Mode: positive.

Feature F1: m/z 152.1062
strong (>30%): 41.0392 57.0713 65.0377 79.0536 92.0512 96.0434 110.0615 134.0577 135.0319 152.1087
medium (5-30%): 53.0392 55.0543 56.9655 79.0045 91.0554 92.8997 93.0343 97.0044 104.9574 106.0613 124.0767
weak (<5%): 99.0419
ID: Ion formula probably C9H14NO+. The call may need more than this one scan.

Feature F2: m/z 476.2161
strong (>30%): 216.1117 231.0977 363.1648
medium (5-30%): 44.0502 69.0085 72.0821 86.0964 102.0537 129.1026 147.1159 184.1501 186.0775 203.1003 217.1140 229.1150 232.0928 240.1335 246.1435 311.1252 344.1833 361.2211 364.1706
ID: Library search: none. No formula scored well. Fragments with one fitting formula: 102.0537 C4H8NO2+, 86.0964 C5H12N+, 69.0085 C2HN2O+, 44.0502 C2H6N+.

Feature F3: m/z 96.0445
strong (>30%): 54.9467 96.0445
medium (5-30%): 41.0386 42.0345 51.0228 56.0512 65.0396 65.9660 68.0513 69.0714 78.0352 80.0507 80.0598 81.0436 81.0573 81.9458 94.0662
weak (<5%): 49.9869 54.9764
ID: Fragment formulas: 51.0228 C4H3+, 41.0386 C3H5+. C5H6NO+; most likely C5H5NO as [M+H]+. No structure assigned.

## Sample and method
Species: Homo sapiens
Acquired on: 6545 Q-TOF LC/MS
Dataset: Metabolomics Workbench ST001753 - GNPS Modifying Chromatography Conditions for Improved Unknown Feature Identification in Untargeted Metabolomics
